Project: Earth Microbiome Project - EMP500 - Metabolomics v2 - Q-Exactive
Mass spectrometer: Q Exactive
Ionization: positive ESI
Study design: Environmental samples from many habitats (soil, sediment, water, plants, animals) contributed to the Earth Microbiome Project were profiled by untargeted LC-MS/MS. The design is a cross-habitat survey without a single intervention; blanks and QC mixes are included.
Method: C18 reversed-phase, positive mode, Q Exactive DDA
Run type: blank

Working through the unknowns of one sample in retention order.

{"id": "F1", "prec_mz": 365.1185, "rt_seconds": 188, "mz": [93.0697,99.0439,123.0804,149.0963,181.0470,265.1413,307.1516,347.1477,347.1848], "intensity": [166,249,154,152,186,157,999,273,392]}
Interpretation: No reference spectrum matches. No formula scored well. Small ions: 149.0963 C10H13O+, 123.0804 C8H11O+, 99.0439 C5H7O2+, 93.0697 C7H9+.

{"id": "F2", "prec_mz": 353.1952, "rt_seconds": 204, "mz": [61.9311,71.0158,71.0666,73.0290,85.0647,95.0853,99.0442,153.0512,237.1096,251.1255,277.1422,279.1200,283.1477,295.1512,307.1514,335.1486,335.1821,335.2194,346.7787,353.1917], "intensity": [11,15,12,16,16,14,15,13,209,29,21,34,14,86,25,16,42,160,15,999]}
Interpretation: Tentative composition C22H26NO3+. The selected precursor is its M+1 isotope peak.

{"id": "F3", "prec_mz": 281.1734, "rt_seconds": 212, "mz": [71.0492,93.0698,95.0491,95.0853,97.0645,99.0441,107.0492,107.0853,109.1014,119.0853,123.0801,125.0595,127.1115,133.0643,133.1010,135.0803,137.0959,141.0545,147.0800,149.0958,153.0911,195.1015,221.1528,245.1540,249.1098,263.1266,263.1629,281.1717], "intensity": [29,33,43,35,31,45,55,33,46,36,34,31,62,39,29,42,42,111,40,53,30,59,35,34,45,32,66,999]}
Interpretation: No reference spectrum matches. Ranked ion formulas (unconfirmed): C10H26N4O3P+ 0.78. If right, neutral C10H25N4O3P, [M+H]+. If C10H26N4O3P+: assigned ions: 109.1014 C8H13+, 107.0853 C8H11+, 95.0853 C7H11+, 93.0698 C7H9+. Losses from the precursor: H2O to 263.1629, C2H4O2 to 221.1528.

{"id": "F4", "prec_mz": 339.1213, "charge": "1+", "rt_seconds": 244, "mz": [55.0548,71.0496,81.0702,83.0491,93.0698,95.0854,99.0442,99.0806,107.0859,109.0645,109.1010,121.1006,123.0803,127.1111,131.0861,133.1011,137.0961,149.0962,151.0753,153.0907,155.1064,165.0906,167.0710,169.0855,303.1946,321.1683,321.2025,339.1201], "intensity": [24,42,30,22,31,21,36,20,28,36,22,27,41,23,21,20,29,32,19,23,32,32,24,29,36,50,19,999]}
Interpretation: Tentative composition C18H20NaO5+. (p = 0.66).
Annotated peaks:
- 339.1201 = C18H20NaO5+ precursor
- 169.0855 = C9H13O3+ (C9H7NaO2 lost)
- 167.0710 = C9H11O3+ (C9H9NaO2 lost)
- 165.0906 = C10H13O2+ (C8H7NaO3 lost)
- 155.1064 = C9H15O2+ (C9H5NaO3 lost)
- 153.0907 = C9H13O2+ (C9H7NaO3 lost)
- 151.0753 = C9H11O2+ (C9H9NaO3 lost)
- 149.0962 = C10H13O+ (C8H7NaO4 lost)
- 137.0961 = C9H13O+
- 133.1011 = C10H13+
- 131.0861 = C10H11+
- 127.1111 = C8H15O+
- 123.0803 = C8H11O+
- 121.1006 = C9H13+
- 109.1010 = C8H13+
- 109.0645 = C7H9O+
- 107.0859 = C8H11+
- 99.0806 = C6H11O+
- 99.0442 = C5H7O2+
- 95.0854 = C7H11+
- 93.0698 = C7H9+
- 83.0491 = C5H7O+
- 81.0702 = C6H9+
- 71.0496 = C4H7O+
- 55.0548 = C4H7+

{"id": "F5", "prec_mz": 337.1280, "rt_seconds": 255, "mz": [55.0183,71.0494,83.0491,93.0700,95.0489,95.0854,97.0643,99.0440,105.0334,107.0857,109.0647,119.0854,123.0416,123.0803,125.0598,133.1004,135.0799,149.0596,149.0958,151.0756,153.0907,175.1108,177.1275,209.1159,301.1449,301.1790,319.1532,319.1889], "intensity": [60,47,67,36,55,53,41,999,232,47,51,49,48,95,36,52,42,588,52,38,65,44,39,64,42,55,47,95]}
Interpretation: Ion C17H21O7+, likely [M+H]+ of C17H20O7; structure open. (p = 0.86).
Annotated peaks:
- 175.1108 = C12H15O+ (C5H6O6 lost)
- 153.0907 = C9H13O2+ (C8H8O5 lost)
- 149.0958 = C10H13O+ (C7H8O6 lost)
- 149.0596 = C9H9O2+ (C8H12O5 lost)
- 135.0799 = C9H11O+
- 133.1004 = C10H13+
- 123.0803 = C8H11O+
- 119.0854 = C9H11+
- 109.0647 = C7H9O+
- 107.0857 = C8H11+
- 105.0334 = C7H5O+
- 99.0440 = C5H7O2+
- 97.0643 = C6H9O+
- 95.0854 = C7H11+
- 95.0489 = C6H7O+
- 83.0491 = C5H7O+
- 71.0494 = C4H7O+
- 55.0183 = C3H3O+

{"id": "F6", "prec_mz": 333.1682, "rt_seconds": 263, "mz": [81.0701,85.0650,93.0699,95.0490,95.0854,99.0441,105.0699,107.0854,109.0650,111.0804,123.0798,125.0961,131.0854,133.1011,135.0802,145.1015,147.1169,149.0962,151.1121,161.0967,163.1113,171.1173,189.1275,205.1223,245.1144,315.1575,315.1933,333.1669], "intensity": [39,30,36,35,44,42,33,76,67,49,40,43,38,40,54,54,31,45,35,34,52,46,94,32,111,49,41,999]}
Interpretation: Tentative composition C17H26NaO5+. (p = 0.56).
Annotated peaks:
- 333.1669 = C17H26NaO5+ precursor
- 315.1575 = C17H24NaO4+ (H2O lost)
- 245.1144 = C13H18NaO3+ (C4H8O2 lost)
- 205.1223 = C13H17O2+ (C4H9NaO3 lost)
- 189.1275 = C13H17O+ (C4H9NaO4 lost)
- 171.1173 = C13H15+ (C4H11NaO5 lost)
- 163.1113 = C11H15O+ (C6H11NaO4 lost)
- 161.0967 = C11H13O+ (C6H13NaO4 lost)
- 151.1121 = C10H15O+ (C7H11NaO4 lost)
- 149.0962 = C10H13O+ (C7H13NaO4 lost)
- 147.1169 = C11H15+ (C6H11NaO5 lost)
- 145.1015 = C11H13+ (C6H13NaO5 lost)
- 135.0802 = C9H11O+ (C8H15NaO4 lost)
- 133.1011 = C10H13+
- 131.0854 = C10H11+
- 125.0961 = C8H13O+
- 123.0798 = C8H11O+
- 111.0804 = C7H11O+
- 109.0650 = C7H9O+
- 107.0854 = C8H11+
- 105.0699 = C8H9+
- 99.0441 = C5H7O2+
- 95.0854 = C7H11+
- 95.0490 = C6H7O+
- 93.0699 = C7H9+
- 85.0650 = C5H9O+
- 81.0701 = C6H9+

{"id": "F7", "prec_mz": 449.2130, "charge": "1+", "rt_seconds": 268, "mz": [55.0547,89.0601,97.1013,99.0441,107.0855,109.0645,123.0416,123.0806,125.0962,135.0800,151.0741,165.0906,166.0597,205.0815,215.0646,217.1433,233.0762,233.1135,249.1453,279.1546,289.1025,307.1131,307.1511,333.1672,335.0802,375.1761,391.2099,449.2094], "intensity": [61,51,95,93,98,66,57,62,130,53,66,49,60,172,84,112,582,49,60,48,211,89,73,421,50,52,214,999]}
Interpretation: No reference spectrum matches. No formula scored well. Small ions: 135.0800 C9H11O+, 125.0962 C8H13O+, 123.0806 C8H11O+, 109.0645 C7H9O+, 107.0855 C8H11+, 99.0441 C5H7O2+, 97.1013 C7H13+, 89.0601 C4H9O2+, 55.0547 C4H7+.

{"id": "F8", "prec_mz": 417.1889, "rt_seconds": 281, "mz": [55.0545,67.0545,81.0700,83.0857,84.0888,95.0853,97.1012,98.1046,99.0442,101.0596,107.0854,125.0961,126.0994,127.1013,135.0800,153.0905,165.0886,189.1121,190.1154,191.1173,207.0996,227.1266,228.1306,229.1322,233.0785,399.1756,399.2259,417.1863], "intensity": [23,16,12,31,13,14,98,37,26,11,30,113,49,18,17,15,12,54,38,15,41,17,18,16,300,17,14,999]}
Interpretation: Ion C21H30NaO7+, likely [M+Na]+ of C21H30O7; structure open. This scan alone may not settle the call. (p = 0.82).
Annotated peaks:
- 417.1863 = C21H30NaO7+ precursor
- 233.0785 = C11H14NaO4+ (C10H16O3 lost)
- 207.0996 = C10H16NaO3+
- 189.1121 = C9H17O4+
- 153.0905 = C9H13O2+
- 135.0800 = C9H11O+
- 125.0961 = C8H13O+
- 107.0854 = C8H11+
- 99.0442 = C5H7O2+
- 97.1012 = C7H13+
- 95.0853 = C7H11+
- 83.0857 = C6H11+
- 67.0545 = C5H7+
- 55.0545 = C4H7+

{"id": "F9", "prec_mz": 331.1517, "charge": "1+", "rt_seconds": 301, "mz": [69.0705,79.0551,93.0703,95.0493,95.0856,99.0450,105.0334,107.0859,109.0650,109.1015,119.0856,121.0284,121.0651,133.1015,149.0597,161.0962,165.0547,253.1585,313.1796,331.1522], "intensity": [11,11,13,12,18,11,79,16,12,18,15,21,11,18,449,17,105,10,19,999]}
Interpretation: Tentative composition C17H24NaO5+. Another ion of the same compound would help confirm this. (p = 0.82).
Annotated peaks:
- 331.1522 = C17H24NaO5+ precursor
- 165.0547 = C9H9O3+ (C8H15NaO2 lost)
- 149.0597 = C9H9O2+ (C8H15NaO3 lost)
- 133.1015 = C10H13+ (C7H11NaO5 lost)
- 121.0284 = C7H5O2+
- 105.0334 = C7H5O+

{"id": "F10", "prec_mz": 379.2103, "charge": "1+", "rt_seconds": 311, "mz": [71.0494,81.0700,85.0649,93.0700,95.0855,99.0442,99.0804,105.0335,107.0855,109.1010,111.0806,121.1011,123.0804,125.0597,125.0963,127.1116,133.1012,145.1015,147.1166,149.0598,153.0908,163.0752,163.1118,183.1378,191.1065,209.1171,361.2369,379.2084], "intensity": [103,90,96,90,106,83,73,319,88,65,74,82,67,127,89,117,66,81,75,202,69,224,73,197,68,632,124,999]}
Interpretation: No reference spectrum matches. Ranked ion formulas (unconfirmed): C21H31O6+ 0.33. Small ions: 163.1118 C11H15O+, 147.1166 C11H15+, 145.1015 C11H13+, 133.1012 C10H13+, 127.1116 C8H15O+, 125.0963 C8H13O+, 125.0597 C7H9O2+, 123.0804 C8H11O+, 121.1011 C9H13+, 111.0806 C7H11O+, 109.1010 C8H13+, 107.0855 C8H11+, 99.0804 C6H11O+, 99.0442 C5H7O2+, 95.0855 C7H11+, 93.0700 C7H9+, 85.0649 C5H9O+, 81.0700 C6H9+, 71.0494 C4H7O+.

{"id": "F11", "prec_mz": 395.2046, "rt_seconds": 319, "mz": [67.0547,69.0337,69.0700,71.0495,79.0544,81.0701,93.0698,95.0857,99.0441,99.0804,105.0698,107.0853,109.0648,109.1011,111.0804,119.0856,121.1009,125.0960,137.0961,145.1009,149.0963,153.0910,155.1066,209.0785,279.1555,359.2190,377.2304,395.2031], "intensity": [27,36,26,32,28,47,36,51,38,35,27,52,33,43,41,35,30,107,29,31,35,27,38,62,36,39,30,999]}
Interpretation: Tentative composition C19H32NaO7+. Another ion of the same compound would help confirm this. (p = 0.85).
Annotated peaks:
- 395.2031 = C19H32NaO7+ precursor
- 209.0785 = C9H14NaO4+ (C10H18O3 lost)
- 155.1066 = C9H15O2+
- 153.0910 = C9H13O2+
- 149.0963 = C10H13O+
- 145.1009 = C11H13+
- 137.0961 = C9H13O+
- 125.0960 = C8H13O+
- 121.1009 = C9H13+
- 119.0856 = C9H11+
- 111.0804 = C7H11O+
- 109.1011 = C8H13+
- 109.0648 = C7H9O+
- 107.0853 = C8H11+
- 105.0698 = C8H9+
- 99.0804 = C6H11O+
- 99.0441 = C5H7O2+
- 95.0857 = C7H11+
- 93.0698 = C7H9+
- 81.0701 = C6H9+
- 79.0544 = C6H7+
- 71.0495 = C4H7O+
- 69.0700 = C5H9+
- 69.0337 = C4H5O+
- 67.0547 = C5H7+

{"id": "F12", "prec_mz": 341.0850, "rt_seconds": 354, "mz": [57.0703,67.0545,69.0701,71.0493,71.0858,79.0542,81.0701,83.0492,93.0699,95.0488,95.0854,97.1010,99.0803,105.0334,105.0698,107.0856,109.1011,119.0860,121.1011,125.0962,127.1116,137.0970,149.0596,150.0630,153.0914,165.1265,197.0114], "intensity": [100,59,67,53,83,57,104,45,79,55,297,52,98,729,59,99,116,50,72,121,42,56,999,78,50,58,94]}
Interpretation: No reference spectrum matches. Ranked ion formulas (unconfirmed): C13H18NaO9+ 0.12. Small ions: 125.0962 C8H13O+, 121.1011 C9H13+, 109.1011 C8H13+, 107.0856 C8H11+, 105.0698 C8H9+, 99.0803 C6H11O+, 97.1010 C7H13+, 95.0854 C7H11+, 95.0488 C6H7O+, 93.0699 C7H9+, 81.0701 C6H9+, 79.0542 C6H7+, 71.0858 C5H11+, 71.0493 C4H7O+, 69.0701 C5H9+, 67.0545 C5H7+, 57.0703 C4H9+.

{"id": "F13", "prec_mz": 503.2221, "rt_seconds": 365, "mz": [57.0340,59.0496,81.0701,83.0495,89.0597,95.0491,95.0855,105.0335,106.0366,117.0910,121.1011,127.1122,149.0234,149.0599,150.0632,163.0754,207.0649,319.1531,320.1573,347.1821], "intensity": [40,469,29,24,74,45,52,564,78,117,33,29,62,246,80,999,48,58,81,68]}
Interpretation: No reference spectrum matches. No formula scored well. Small ions: 117.0910 C6H13O2+, 95.0855 C7H11+, 89.0597 C4H9O2+, 59.0496 C3H7O+.

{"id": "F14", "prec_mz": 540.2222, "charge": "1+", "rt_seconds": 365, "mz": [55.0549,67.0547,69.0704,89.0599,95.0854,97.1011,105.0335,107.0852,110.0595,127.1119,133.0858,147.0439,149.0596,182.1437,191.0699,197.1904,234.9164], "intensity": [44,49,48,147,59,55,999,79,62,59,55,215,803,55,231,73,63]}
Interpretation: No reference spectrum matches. Ranked ion formulas (unconfirmed): C29H34NO9+ 0.80. If C29H34NO9+: fragments: 197.1904 C13H25O+, 191.0699 C11H11O3+, 149.0596 C9H9O2+, 147.0439 C9H7O2+, 133.0858 C6H13O3+, 127.1119 C8H15O+, 110.0595 C6H8NO+, 107.0852 C8H11+, 105.0335 C7H5O+, 97.1011 C7H13+, 95.0854 C7H11+, 89.0599 C4H9O2+, 69.0704 C5H9+, 67.0547 C5H7+, 55.0549 C4H7+.

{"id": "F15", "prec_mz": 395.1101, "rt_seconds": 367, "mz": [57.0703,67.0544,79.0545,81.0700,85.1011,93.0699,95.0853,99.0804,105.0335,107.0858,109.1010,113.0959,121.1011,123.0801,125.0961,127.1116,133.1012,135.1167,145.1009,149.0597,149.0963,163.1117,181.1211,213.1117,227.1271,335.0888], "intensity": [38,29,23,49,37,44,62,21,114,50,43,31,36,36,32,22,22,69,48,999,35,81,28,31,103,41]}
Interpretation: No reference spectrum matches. Ranked ion formulas (unconfirmed): C15H24O10P+ 0.55; C20H20NaO7+ 0.38. If right, neutral C15H23O10P, [M+H]+. If C15H24O10P+: main product ions: 335.0888 C13H20O8P+, 227.1271 C12H19O4+, 163.1117 C11H15O+, 149.0597 C9H9O2+, 145.1009 C11H13+, 135.1167 C10H15+, 109.1010 C8H13+, 107.0858 C8H11+, 105.0335 C7H5O+, 95.0853 C7H11+, 93.0699 C7H9+, 81.0700 C6H9+.

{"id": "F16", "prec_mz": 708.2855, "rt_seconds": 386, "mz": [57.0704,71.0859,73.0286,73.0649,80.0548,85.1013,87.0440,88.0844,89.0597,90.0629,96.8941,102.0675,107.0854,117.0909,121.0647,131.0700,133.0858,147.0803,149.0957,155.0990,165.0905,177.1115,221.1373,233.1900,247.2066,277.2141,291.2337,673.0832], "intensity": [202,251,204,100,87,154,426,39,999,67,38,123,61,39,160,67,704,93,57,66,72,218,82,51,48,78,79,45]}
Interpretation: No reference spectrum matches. No formula scored well. Small ions: 149.0957 C10H13O+, 133.0858 C6H13O3+, 131.0700 C6H11O3+, 121.0647 C8H9O+, 107.0854 C8H11+, 89.0597 C4H9O2+, 87.0440 C4H7O2+, 85.1013 C6H13+, 73.0649 C4H9O+, 73.0286 C3H5O2+, 71.0859 C5H11+, 57.0704 C4H9+. Often a marker: 133.0858 (polyethylene glycol unit), 89.0597 (polyethylene glycol unit); isomers are possible.

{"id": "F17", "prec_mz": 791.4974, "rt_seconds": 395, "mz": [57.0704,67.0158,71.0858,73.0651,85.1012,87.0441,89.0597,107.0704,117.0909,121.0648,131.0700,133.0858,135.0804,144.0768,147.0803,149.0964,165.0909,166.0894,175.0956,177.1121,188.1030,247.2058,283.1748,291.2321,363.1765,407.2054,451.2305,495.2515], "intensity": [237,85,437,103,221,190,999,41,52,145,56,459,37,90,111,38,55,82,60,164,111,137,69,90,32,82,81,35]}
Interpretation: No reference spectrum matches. No formula scored well. Small ions: 144.0768 C5H10N3O2+, 133.0858 C6H13O3+, 131.0700 C6H11O3+, 121.0648 C8H9O+, 117.0909 C6H13O2+, 89.0597 C4H9O2+, 87.0441 C4H7O2+, 85.1012 C6H13+, 73.0651 C4H9O+, 71.0858 C5H11+, 57.0704 C4H9+. Often a marker: 133.0858 (polyethylene glycol unit), 89.0597 (polyethylene glycol unit); isomers are possible.

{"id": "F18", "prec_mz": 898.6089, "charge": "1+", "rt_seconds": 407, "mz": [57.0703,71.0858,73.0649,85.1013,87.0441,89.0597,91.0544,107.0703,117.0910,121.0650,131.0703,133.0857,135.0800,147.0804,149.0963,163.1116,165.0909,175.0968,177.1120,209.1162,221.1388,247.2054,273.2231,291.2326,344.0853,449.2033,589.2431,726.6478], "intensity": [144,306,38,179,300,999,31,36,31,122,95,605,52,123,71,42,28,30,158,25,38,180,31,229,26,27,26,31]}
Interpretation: [M+NH4]+ of C45H84O16; a weak lead is CCCCCCCCCc1ccc(OCCOCCOCCOCCOCCOCCOCCOCCOCCOCCOCCOCCOCCOCCOCCO)cc1 or something close to it. (p = 0.52).
Annotated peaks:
- 291.2326 = C19H31O2+
- 247.2054 = C17H27O+
- 177.1120 = C8H17O4+
- 163.1116 = C11H15O+
- 149.0963 = C10H13O+
- 147.0804 = C10H11O+
- 135.0800 = C9H11O+
- 133.0857 = C6H13O3+
- 131.0703 = C6H11O3+
- 121.0650 = C8H9O+
- 89.0597 = C4H9O2+
- 87.0441 = C4H7O2+
- 85.1013 = C6H13+
- 71.0858 = C5H11+
- 57.0703 = C4H9+
Structure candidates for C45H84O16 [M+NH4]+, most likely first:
- CCCCCCCCCc1ccc(OCCOCCOCCOCCOCCOCCOCCOCCOCCOCCOCCOCCOCCOCCOCCO)cc1: 39%
- CCC(C)CCC(CC)c1ccc(OCCOCCOCCOCCOCCOCCOCCOCCOCCOCCOCCOCCOCCOCCOCCO)cc1: 4%
- something else: 57%

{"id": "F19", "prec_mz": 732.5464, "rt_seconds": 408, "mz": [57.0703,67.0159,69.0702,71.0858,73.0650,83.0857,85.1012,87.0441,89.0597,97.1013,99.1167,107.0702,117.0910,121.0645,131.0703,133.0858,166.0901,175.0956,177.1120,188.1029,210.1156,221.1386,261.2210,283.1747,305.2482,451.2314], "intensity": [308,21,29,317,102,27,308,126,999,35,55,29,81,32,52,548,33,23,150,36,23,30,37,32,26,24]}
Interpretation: Ion C36H78NO13+, likely [M+NH4]+ of C36H74O13; structure open. (p = 0.90).
Annotated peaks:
- 177.1120 = C8H17O4+
- 133.0858 = C6H13O3+
- 131.0703 = C6H11O3+
- 117.0910 = C6H13O2+
- 99.1167 = C7H15+
- 89.0597 = C4H9O2+
- 87.0441 = C4H7O2+
- 85.1012 = C6H13+
- 73.0650 = C4H9O+
- 71.0858 = C5H11+
- 57.0703 = C4H9+
Structure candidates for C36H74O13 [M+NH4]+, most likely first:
- CCCCCCCCCCCCOCCOCCOCCOCCOCCOCCOCCOCCOCCOCCOCCOCCO: 46%
- something else: 54%
